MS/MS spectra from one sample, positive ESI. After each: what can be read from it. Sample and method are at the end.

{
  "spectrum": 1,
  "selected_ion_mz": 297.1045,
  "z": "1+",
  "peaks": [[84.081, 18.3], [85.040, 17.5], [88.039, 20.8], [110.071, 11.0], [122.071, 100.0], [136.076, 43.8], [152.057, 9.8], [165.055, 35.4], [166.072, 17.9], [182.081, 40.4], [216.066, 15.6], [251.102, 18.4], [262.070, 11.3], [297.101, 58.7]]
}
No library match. Candidate ion formulas, none certain: C11H18N2NaO6+ (92% of fragment height). Small ions: 88.039 C3H6NO2+, 85.040 C3H5N2O+, 84.081 C5H10N+. Commonly read as 84.081 (lysine or pipecolate immonium), though other structures fit. RT 27 s.

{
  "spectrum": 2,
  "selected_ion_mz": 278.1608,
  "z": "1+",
  "peaks": [[70.065, 100.0, "C4H8N+"], [72.081, 17.6, "C4H10N+"], [84.044, 12.1, "C4H6NO+"], [84.081, 49.7, "C5H10N+"], [86.096, 33.0, "C5H12N+"], [129.102, 11.8], [130.086, 18.7, "C6H12NO2+"], [132.065, 13.1, "C5H10NO3+"], [200.128, 18.8, "C10H18NO3+ (loss of C2H6O3)"], [214.144, 36.7, "C11H20NO3+ (loss of CH2O2 + H2O)"], [218.139, 22.7, "C10H20NO4+ (loss of C2H4O2)"], [242.139, 27.6, "C12H20NO4+ (loss of 2 H2O)"], [260.149, 53.2, "C12H22NO5+ (loss of H2O)"], [278.158, 26.7, "precursor"]]
}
Best ion formula, uncertain: C12H24NO6+. RT 30 s.

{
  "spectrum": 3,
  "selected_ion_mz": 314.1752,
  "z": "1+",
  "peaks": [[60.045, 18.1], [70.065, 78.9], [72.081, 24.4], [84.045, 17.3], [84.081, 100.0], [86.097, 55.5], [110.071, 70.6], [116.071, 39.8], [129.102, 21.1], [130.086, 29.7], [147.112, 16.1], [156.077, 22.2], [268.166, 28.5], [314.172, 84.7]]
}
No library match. No formula scored well. Small ions: 147.112 C6H15N2O2+, 116.071 C5H10NO2+, 86.097 C5H12N+, 84.081 C5H10N+, 84.045 C4H6NO+, 72.081 C4H10N+, 70.065 C4H8N+, 60.045 C2H6NO+. Commonly read as 86.097 (leucine or isoleucine immonium), 84.081 (lysine or pipecolate immonium), 84.045 (glutamate or glutamine fragment), though other structures fit. RT 31 s.

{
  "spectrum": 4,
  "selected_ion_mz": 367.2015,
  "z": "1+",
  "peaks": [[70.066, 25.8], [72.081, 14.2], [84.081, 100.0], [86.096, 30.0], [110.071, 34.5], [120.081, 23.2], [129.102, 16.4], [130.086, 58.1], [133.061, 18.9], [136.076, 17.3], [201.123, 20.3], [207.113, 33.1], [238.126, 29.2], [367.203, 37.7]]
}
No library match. No formula scored well. Small ions: 120.081 C8H10N+, 86.096 C5H12N+, 84.081 C5H10N+, 72.081 C4H10N+, 70.066 C4H8N+. Commonly read as 120.081 (phenylalanine immonium), 86.096 (leucine or isoleucine immonium), 84.081 (lysine or pipecolate immonium), though other structures fit. RT 33 s.

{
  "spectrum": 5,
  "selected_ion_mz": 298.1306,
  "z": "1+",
  "peaks": [[70.065, 29.6, "C4H8N+"], [72.081, 26.4, "C4H10N+"], [84.081, 61.1, "C5H10N+"], [86.097, 19.9, "C5H12N+"], [110.071, 17.2], [120.081, 45.3, "C8H10N+"], [130.086, 20.2, "C6H12NO2+"], [137.060, 16.1, "C8H9O2+"], [192.101, 25.0, "C11H14NO2+"], [234.112, 81.6, "C13H16NO3+ (loss of CH2O2 + H2O)"], [252.123, 16.6, "C13H18NO4+ (loss of CH2O2)"], [262.107, 50.0, "C14H16NO4+ (loss of 2 H2O)"], [280.117, 100.0, "C14H18NO5+ (loss of H2O)"], [281.122, 15.5]]
}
Best ion formula, uncertain: C14H20NO6+. This scan alone may not settle the call. RT 37 s.
Ranked candidates for C14H19NO6 [M+H]+: O=C(O)C(Cc1ccccc1)NCC(=O)C(O)C(O)CO, p=14%; O=C(O)C(Cc1ccccc1)NCC1(O)OCC(O)C1O, p=11%; none of these, p=75%

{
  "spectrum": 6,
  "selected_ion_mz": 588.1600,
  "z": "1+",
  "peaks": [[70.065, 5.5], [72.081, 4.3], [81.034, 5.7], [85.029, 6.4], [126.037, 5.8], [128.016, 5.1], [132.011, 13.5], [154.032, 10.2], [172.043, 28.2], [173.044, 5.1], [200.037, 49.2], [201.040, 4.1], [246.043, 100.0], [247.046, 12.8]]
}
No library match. No formula scored well. Small ions: 85.029 C4H5O2+, 70.065 C4H8N+. RT 38 s.

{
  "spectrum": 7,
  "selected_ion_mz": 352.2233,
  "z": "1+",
  "peaks": [[70.065, 19.3, "C4H8N+"], [72.081, 43.8, "C4H10N+"], [74.060, 6.9, "C3H8NO+"], [84.081, 36.6, "C5H10N+"], [86.096, 28.9, "C5H12N+"], [100.076, 87.1, "C5H10NO+"], [110.071, 11.5, "C5H8N3+"], [116.071, 6.6, "C5H10NO2+"], [120.081, 15.0, "C8H10N+"], [136.076, 21.8, "C8H10NO+"], [147.113, 6.8, "C6H15N2O2+"], [222.112, 26.7, "C12H16NO3+"], [236.128, 11.2, "C13H18NO3+"], [352.223, 100.0, "precursor"]]
}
Best ion formula, uncertain: C18H30N3O4+. This spectrum alone may not be enough to confirm it. RT 40 s.
Ranked candidates for C18H29N3O4 [M+H]+: CC(=O)NCCCCNCCCNC(=O)CCc1ccc(O)c(O)c1 (in silico), p=7%; CC(=O)NCCCNCCCCNC(=O)CCc1ccc(O)c(O)c1 (in silico), p=3%; none of these, p=90%

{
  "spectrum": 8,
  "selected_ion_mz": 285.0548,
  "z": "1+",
  "peaks": [[70.066, 21.0, "C4H8N+"], [72.081, 15.5], [84.081, 23.0, "C5H10N+"], [86.097, 18.5], [110.071, 14.7], [116.071, 11.3, "C5H10NO2+"], [143.118, 7.5], [146.060, 24.8, "C9H8NO+"], [188.071, 100.0, "C11H10NO2+ from *C(Cc1c[nH]c2ccccc12)C(=O)O"], [189.073, 14.0], [203.083, 11.2, "C11H11N2O2+ from *NC(Cc1c[nH]c2ccccc12)C(=O)O"], [205.098, 18.9, "C11H13N2O2+ from *NC(Cc1c[nH]c2ccccc12)C(=O)O"], [249.087, 27.8], [267.097, 8.2]]
}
Likely 3-(1H-indol-3-yl)-2-(sulfoamino)propanoic acid, O=C(O)C(Cc1c[nH]c2ccccc12)NS(=O)(=O)O (C11H12N2O5S, [M+H]+). RT 42 s.
Ranked candidates for C11H12N2O5S [M+H]+: 3-(1H-indol-3-yl)-2-(sulfoamino)propanoic acid, O=C(O)C(Cc1c[nH]c2ccccc12)NS(=O)(=O)O, p=71%; none of these, p=29%

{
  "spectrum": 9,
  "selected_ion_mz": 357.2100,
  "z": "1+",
  "peaks": [[70.065, 95.3, "C4H8N+"], [72.081, 54.6, "C4H10N+"], [84.045, 12.6, "C4H6NO+"], [84.081, 48.8, "C5H10N+"], [86.097, 100.0, "C5H12N+"], [90.977, 34.6], [110.071, 46.0, "C5H8N3+"], [116.071, 44.2, "C5H10NO2+"], [129.102, 30.3, "C6H13N2O+"], [130.087, 15.9, "C6H12NO2+"], [147.113, 13.8, "C6H15N2O2+"], [185.164, 15.0, "C10H21N2O+"], [220.935, 17.5], [312.191, 60.0, "C15H26N3O4+ (loss of CH3NO)"]]
}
Best ion formula, uncertain: C16H29N4O5+. RT 59 s.

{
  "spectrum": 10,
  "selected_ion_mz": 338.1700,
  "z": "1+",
  "peaks": [[60.056, 100.0], [70.066, 40.5, "C4H8N+"], [72.081, 86.5, "C4H10N+"], [84.081, 85.2, "C5H10N+"], [86.097, 52.3, "C5H12N+"], [120.081, 83.9, "C8H10N+"], [127.086, 48.8, "C6H11N2O+"], [129.102, 81.8, "C6H13N2O+"], [130.086, 33.3, "C6H12NO2+"], [136.076, 35.4, "C8H10NO+"], [157.098, 28.5, "C7H13N2O2+"], [165.054, 26.6, "C9H9O3+"], [182.081, 33.1, "C9H12NO3+"], [208.133, 41.3, "C12H18NO2+"]]
}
[M+H]+ of C16H23N3O5; a weak lead is Val-Gly-Tyr, CC(C)C(N)C(=O)NCC(=O)NC(Cc1ccc(O)cc1)C(=O)O or something close to it. RT 63 s.
Ranked candidates for C16H23N3O5 [M+H]+: Val-Gly-Tyr, CC(C)C(N)C(=O)NCC(=O)NC(Cc1ccc(O)cc1)C(=O)O, p=33%; Gly-Val-Tyr, CC(C)C(NC(=O)CN)C(=O)NC(Cc1ccc(O)cc1)C(=O)O, p=8%; none of these, p=59%

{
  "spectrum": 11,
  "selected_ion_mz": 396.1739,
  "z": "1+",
  "peaks": [[60.045, 17.6, "C2H6NO+"], [70.066, 11.1, "C4H8N+"], [72.081, 34.2, "C4H10N+"], [84.081, 27.8, "C5H10N+"], [86.096, 34.2, "C5H12N+"], [102.055, 17.5, "C4H8NO2+"], [110.071, 8.0, "C5H8N3+"], [120.081, 100.0, "C8H10N+"], [130.086, 8.1, "C6H12NO2+"], [136.076, 25.1, "C8H10NO+"], [186.091, 9.4, "C12H12NO+"], [187.108, 27.1, "C8H15N2O3+"], [249.124, 38.7, "C13H17N2O3+"], [277.119, 21.1, "C14H17N2O4+"]]
}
[M+H]+ of C18H25N3O7; a weak lead is Phe-Glu-Thr, CC(O)C(NC(=O)C(CCC(=O)O)NC(=O)C(N)Cc1ccccc1)C(=O)O or something close to it. RT 72 s.
Ranked candidates for C18H25N3O7 [M+H]+: Phe-Glu-Thr, CC(O)C(NC(=O)C(CCC(=O)O)NC(=O)C(N)Cc1ccccc1)C(=O)O, p=40%; Glu-Phe-Thr, CC(O)C(NC(=O)C(Cc1ccccc1)NC(=O)C(N)CCC(=O)O)C(=O)O, p=20%; none of these, p=40%

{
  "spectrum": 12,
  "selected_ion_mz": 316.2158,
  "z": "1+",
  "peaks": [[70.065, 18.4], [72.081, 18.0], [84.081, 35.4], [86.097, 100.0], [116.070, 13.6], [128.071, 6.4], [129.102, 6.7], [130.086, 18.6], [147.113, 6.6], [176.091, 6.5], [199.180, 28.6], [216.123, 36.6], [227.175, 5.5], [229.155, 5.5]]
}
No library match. No formula scored well. Small ions: 116.070 C5H10NO2+, 86.097 C5H12N+, 84.081 C5H10N+, 72.081 C4H10N+, 70.065 C4H8N+. Commonly read as 86.097 (leucine or isoleucine immonium), 84.081 (lysine or pipecolate immonium), 70.065 (proline immonium), though other structures fit. RT 78 s.

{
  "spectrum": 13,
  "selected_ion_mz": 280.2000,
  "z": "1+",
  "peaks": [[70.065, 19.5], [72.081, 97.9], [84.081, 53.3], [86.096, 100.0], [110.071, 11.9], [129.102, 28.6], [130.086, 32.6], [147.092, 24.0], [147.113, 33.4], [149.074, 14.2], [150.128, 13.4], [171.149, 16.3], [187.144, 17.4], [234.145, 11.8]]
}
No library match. No formula scored well. Small ions: 150.128 C10H16N+, 86.096 C5H12N+, 84.081 C5H10N+, 72.081 C4H10N+, 70.065 C4H8N+. Commonly read as 86.096 (leucine or isoleucine immonium), 84.081 (lysine or pipecolate immonium), 70.065 (proline immonium), though other structures fit. RT 84 s.

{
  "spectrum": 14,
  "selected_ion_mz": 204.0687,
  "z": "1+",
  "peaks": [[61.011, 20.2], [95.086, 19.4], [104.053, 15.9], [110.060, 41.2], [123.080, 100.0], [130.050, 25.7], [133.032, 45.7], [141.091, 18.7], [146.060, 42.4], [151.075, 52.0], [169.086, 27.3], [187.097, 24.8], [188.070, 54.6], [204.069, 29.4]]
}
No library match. No formula scored well. Small ions: 130.050 C5H8NO3+, 95.086 C7H11+. RT 86 s.

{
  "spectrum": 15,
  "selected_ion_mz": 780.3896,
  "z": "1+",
  "peaks": [[70.065, 30.7, "C4H8N+"], [72.081, 54.4, "C4H10N+"], [74.060, 33.7, "C3H8NO+"], [110.071, 100.0, "C5H8N3+"], [126.055, 12.5, "C6H8NO2+"], [138.066, 7.8, "C6H8N3O+"], [166.060, 8.4, "C7H8N3O2+"], [209.092, 30.8, "C10H13N2O3+"], [225.098, 13.7], [227.103, 47.7], [235.119, 27.4], [243.109, 44.4], [437.215, 78.7], [438.217, 22.1]]
}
Best ion formula, uncertain: C34H54N9O12+. RT 87 s.
Ranked candidates for C34H53N9O12 [M+H]+: CC(=O)NC(C(=O)NC(C(=O)NC(C(=O)N1CCCC1C(=O)N1CCCC1C(=O)NC(Cc1cnc[nH]1)C(=O)NC(CO)C(=O)O)C(C)C)C(C)O)C(C)O (in silico), p=16%; none of these, p=84%

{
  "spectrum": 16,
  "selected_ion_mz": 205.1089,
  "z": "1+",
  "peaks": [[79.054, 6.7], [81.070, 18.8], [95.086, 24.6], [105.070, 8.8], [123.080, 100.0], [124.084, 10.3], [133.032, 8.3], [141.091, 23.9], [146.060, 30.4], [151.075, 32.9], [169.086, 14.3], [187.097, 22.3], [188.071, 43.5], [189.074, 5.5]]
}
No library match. No formula scored well. Small ions: 95.086 C7H11+, 81.070 C6H9+. RT 87 s.

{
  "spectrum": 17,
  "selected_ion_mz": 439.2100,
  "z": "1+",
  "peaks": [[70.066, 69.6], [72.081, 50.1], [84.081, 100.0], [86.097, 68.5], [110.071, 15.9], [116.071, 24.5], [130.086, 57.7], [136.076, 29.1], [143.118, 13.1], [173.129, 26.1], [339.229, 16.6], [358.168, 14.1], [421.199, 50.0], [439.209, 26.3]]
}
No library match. Candidate ion formulas, none certain: C18H35N2O8S+ (94% of fragment height); C21H31N2O8+ (93% of fragment height). Precursor loses H2O to 421.199. Small ions: 116.071 C5H10NO2+, 86.097 C5H12N+, 84.081 C5H10N+, 72.081 C4H10N+, 70.066 C4H8N+. Commonly read as 86.097 (leucine or isoleucine immonium), 84.081 (lysine or pipecolate immonium), 70.066 (proline immonium), though other structures fit. RT 89 s.

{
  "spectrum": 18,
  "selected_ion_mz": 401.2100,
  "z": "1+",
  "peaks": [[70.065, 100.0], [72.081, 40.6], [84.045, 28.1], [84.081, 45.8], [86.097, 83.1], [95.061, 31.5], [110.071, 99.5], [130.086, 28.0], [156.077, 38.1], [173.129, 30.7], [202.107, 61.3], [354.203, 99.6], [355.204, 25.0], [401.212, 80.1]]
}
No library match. No formula scored well. Small ions: 95.061 C5H7N2+, 86.097 C5H12N+, 84.081 C5H10N+, 84.045 C4H6NO+, 72.081 C4H10N+, 70.065 C4H8N+. Commonly read as 86.097 (leucine or isoleucine immonium), 84.081 (lysine or pipecolate immonium), 84.045 (glutamate or glutamine fragment), though other structures fit. RT 101 s.

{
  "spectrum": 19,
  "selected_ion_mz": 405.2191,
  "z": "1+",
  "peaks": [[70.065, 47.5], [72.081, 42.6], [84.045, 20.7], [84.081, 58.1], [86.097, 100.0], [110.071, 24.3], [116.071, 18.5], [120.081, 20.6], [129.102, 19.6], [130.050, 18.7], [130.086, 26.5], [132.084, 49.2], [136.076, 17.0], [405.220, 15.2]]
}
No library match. No formula scored well. Small ions: 130.050 C5H8NO3+, 120.081 C8H10N+, 116.071 C5H10NO2+, 86.097 C5H12N+, 84.081 C5H10N+, 84.045 C4H6NO+, 72.081 C4H10N+, 70.065 C4H8N+. Commonly read as 120.081 (phenylalanine immonium), 86.097 (leucine or isoleucine immonium), 84.081 (lysine or pipecolate immonium), though other structures fit. RT 108 s.

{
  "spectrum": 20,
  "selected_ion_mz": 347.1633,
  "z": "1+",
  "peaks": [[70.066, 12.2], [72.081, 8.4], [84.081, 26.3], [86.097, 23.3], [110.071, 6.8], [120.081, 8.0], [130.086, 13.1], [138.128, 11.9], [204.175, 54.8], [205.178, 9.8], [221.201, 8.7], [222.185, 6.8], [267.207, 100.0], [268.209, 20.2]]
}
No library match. Candidate ion formulas, none certain: C15H27N2O5S+ (89% of fragment height). Precursor loses SO3 to 267.207. Small ions: 138.128 C9H16N+, 120.081 C8H10N+, 86.097 C5H12N+, 84.081 C5H10N+, 72.081 C4H10N+, 70.066 C4H8N+. Commonly read as 86.097 (leucine or isoleucine immonium), 84.081 (lysine or pipecolate immonium), though other structures fit. RT 116 s.

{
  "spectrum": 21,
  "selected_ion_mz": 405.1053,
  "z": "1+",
  "peaks": [[70.066, 53.2, "C4H8N+"], [72.081, 59.9, "C4H10N+"], [84.081, 41.8, "C5H10N+"], [86.097, 86.9], [110.071, 24.5], [116.071, 14.1, "C5H10NO2+"], [120.081, 16.3, "C8H10N+"], [129.102, 17.7], [130.086, 15.2, "C6H12NO2+"], [136.075, 18.7, "C8H10NO+"], [140.068, 33.2], [156.077, 17.1], [214.047, 100.0, "C10H9NNaO3+"], [255.066, 24.3, "C15H11O4+"]]
}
Best ion formula, uncertain: C20H18N2NaO6+. RT 121 s.

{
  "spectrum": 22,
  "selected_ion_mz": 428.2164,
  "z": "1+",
  "peaks": [[70.065, 25.5, "C4H8N+"], [72.081, 53.8, "C4H10N+"], [84.081, 12.4, "C5H10N+"], [86.096, 26.2, "C5H12N+"], [116.071, 11.2, "C5H10NO2+"], [120.081, 100.0, "C8H10N+"], [121.084, 8.3], [136.076, 6.7, "C8H10NO+"], [140.070, 6.7, "C7H10NO2+"], [182.081, 7.7, "C9H12NO3+"], [219.149, 54.0, "C13H19N2O+"], [220.153, 6.3], [247.144, 17.7, "C14H19N2O2+"], [329.148, 6.7, "C18H21N2O4+ (loss of C5H9NO)"]]
}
[M+H]+ of C23H29N3O5; a weak lead is Val-Phe-Tyr, CC(C)C(N)C(=O)NC(Cc1ccccc1)C(=O)NC(Cc1ccc(O)cc1)C(=O)O or something close to it. RT 134 s.
Ranked candidates for C23H29N3O5 [M+H]+: Val-Phe-Tyr, CC(C)C(N)C(=O)NC(Cc1ccccc1)C(=O)NC(Cc1ccc(O)cc1)C(=O)O, p=64%; Phe-Val-Tyr, CC(C)C(NC(=O)C(N)Cc1ccccc1)C(=O)NC(Cc1ccc(O)cc1)C(=O)O, p=9%; none of these, p=27%

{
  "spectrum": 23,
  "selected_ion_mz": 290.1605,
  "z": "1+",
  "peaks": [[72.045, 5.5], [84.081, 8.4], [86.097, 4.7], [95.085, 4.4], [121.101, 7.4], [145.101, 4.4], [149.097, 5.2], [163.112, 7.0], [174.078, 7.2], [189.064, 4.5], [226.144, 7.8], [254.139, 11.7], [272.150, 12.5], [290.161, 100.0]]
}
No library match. Candidate ion formulas, none certain: C13H24NO6+ (94% of fragment height). The first would be C13H23NO6 as [M+H]+. If C13H24NO6+: main product ions: 272.150 C13H22NO5+, 254.139 C13H20NO4+, 226.144 C12H20NO3+, 163.112 C11H15O+, 149.097 C10H13O+, 145.101 C11H13+, 95.085 C7H11+, 86.097 C5H12N+, 84.081 C5H10N+, 72.045 C3H6NO+. Precursor loses H2O to 272.150, 2 H2O to 254.139, CH2O2 + H2O to 226.144. RT 138 s.

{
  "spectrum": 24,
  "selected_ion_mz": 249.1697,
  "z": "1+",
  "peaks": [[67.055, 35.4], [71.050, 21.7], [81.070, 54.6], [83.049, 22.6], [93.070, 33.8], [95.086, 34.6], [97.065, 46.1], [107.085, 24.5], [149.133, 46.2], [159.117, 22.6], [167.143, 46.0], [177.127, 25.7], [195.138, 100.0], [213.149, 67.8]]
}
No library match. No formula scored well. Precursor loses 2 H2O to 213.149, 3 H2O to 195.138. RT 140 s.

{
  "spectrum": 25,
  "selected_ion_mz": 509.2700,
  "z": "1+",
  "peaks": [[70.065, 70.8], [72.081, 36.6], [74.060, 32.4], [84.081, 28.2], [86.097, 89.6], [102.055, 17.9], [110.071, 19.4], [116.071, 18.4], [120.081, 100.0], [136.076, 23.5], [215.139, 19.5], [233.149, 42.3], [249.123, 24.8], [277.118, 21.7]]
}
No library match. Candidate ion formulas, none certain: C22H41N2O11+ (96% of fragment height). Small ions: 120.081 C8H10N+, 116.071 C5H10NO2+, 102.055 C4H8NO2+, 86.097 C5H12N+, 84.081 C5H10N+, 74.060 C3H8NO+, 72.081 C4H10N+, 70.065 C4H8N+. Commonly read as 120.081 (phenylalanine immonium), 86.097 (leucine or isoleucine immonium), 84.081 (lysine or pipecolate immonium), though other structures fit. RT 141 s.

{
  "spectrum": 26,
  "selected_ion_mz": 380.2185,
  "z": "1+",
  "peaks": [[70.065, 9.5, "C4H8N+"], [72.081, 7.9, "C4H10N+"], [74.060, 8.6, "C3H8NO+"], [84.081, 9.8, "C5H10N+"], [86.097, 33.6, "C5H12N+"], [101.071, 14.4, "C4H9N2O+"], [120.081, 9.7, "C8H10N+"], [142.123, 9.3, "C8H16NO+"], [143.118, 5.2, "C7H15N2O+"], [166.086, 8.0, "C9H12NO2+"], [187.144, 100.0, "C9H19N2O2+"], [188.148, 11.9], [215.139, 21.0, "C10H19N2O3+"], [317.114, 7.5]]
}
[M+H]+ of C19H29N3O5; a weak lead is Thr-Ile-Phe, CCC(C)C(NC(=O)C(N)C(C)O)C(=O)NC(Cc1ccccc1)C(=O)O or something close to it. RT 143 s.
Ranked candidates for C19H29N3O5 [M+H]+: Ile-Thr-Phe, CCC(C)C(N)C(=O)NC(C(=O)NC(Cc1ccccc1)C(=O)O)C(C)O, p=30%; Leu-Thr-Phe, CC(C)CC(N)C(=O)NC(C(=O)NC(Cc1ccccc1)C(=O)O)C(C)O, p=8%; Thr-Ile-Phe, CCC(C)C(NC(=O)C(N)C(C)O)C(=O)NC(Cc1ccccc1)C(=O)O, p=3%; none of these, p=59%

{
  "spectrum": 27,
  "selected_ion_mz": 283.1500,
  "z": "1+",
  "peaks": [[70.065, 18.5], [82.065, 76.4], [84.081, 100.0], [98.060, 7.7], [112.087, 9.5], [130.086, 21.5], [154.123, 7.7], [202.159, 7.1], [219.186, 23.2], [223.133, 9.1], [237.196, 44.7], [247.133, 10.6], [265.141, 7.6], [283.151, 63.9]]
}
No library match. No formula scored well. Small ions: 84.081 C5H10N+, 82.065 C5H8N+, 70.065 C4H8N+. Commonly read as 84.081 (lysine or pipecolate immonium), 70.065 (proline immonium), though other structures fit. RT 148 s.

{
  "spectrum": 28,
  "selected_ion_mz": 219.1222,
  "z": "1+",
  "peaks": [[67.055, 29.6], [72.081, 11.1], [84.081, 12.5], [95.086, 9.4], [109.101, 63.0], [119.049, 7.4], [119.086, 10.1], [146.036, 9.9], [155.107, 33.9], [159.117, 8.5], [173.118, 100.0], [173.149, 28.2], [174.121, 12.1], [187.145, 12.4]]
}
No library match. No formula scored well. Precursor loses CH2O2 to 173.118, CH2O2 + H2O to 155.107. Small ions: 159.117 C12H15+, 119.086 C9H11+, 109.101 C8H13+, 95.086 C7H11+, 84.081 C5H10N+, 72.081 C4H10N+, 67.055 C5H7+. RT 152 s.

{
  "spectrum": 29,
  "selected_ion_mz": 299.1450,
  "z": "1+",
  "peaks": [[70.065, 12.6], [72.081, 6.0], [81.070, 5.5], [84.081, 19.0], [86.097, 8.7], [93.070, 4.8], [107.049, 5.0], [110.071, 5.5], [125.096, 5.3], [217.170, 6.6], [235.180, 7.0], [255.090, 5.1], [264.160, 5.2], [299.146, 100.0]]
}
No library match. No formula scored well. Small ions: 93.070 C7H9+, 86.097 C5H12N+, 84.081 C5H10N+, 81.070 C6H9+, 72.081 C4H10N+, 70.065 C4H8N+. Commonly read as 86.097 (leucine or isoleucine immonium), 84.081 (lysine or pipecolate immonium), 70.065 (proline immonium), though other structures fit. RT 154 s.

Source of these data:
Organism: Mus musculus
Acquired on: Q Exactive
Preparation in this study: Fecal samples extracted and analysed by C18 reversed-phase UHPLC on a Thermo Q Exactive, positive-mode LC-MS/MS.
Time: before sleep disruption
Medium: regular chow diet
Strain: C57BL/6N
Material: feces
Latitude and longitude as deposited: 42.06 N, 87.67 W
Treatment: sleep disruption
Method: C18 RP UHPLC, Q Exactive, positive mode
Data set: ONR MouseStudy
Tags: Sleep Disruption
